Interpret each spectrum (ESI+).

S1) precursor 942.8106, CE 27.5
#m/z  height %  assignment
88.1119  100  C5H14N+
88.0756  45  C4H10NO+
74.0963  39  C4H12N+
95.0851  12  C7H11+
305.2466  11  C20H33O2+
67.0542  10  C5H7+
81.0697  9  C6H9+
83.0853  8  C6H11+
Interpretation: Ion formula probably C59H108NO7+. Another ion of the same compound would help confirm this.

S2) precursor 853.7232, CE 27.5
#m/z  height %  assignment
74.0962  100
95.0853  51  C7H11+
81.0697  39  C6H9+
69.0698  28  C5H9+
853.7148  28  precursor
109.1009  23  C8H13+
67.0541  23  C5H7+
83.0852  22  C6H11+
71.0855  21  C5H11+
571.4715  20  C37H63O4+
121.1006  17  C9H13+
97.1007  15  C7H13+
834.4229  14
135.1163  14  C10H15+
Interpretation: Composition C53H98NaO6+; not identified further. Class: Glycerolipids.

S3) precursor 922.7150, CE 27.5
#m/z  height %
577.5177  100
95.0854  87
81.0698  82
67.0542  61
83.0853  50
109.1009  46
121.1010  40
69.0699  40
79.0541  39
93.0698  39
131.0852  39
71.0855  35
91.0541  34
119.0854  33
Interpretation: Fragments with one fitting formula: 131.0852 C10H11+, 121.1010 C9H13+, 119.0854 C9H11+, 109.1009 C8H13+, 95.0854 C7H11+, 93.0698 C7H9+, 91.0541 C7H7+, 83.0853 C6H11+, 81.0698 C6H9+, 79.0541 C6H7+, 71.0855 C5H11+, 69.0699 C5H9+, 67.0542 C5H7+. Possible markers: 91.0541 (benzyl or tropylium).

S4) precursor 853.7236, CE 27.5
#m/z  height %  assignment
74.0963  100
81.0698  42  C6H9+
95.0854  40  C7H11+
67.0542  33  C5H7+
71.0854  25  C5H11+
69.0698  24  C5H9+
853.7224  24  precursor
109.1009  23  C8H13+
83.0853  20  C6H11+
135.1162  19  C10H15+
121.1009  15  C9H13+
571.4673  15  C35H64NaO4+
597.4799  14
85.1010  14  C6H13+
Interpretation: Composition C53H98NaO6+; not identified further.

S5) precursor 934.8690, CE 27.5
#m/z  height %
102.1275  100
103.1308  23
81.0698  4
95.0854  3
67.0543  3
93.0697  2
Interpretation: Ion formula probably C59H114NO6+. The selected precursor is its M+2 isotope peak.

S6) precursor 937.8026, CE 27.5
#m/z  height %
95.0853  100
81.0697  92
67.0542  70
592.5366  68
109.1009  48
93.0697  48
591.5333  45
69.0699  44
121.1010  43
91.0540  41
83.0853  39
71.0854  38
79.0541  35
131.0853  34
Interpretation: Ion formula probably C60H106NO6+.

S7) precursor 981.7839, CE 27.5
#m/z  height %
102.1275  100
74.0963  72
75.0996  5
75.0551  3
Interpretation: Composition C63H106NaO6+; not identified further. Another ion of the same compound would help confirm this. Much of the strong signal is not assigned to this ion.

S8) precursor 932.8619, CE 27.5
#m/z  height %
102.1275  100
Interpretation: Ion formula probably C59H114NO6+.
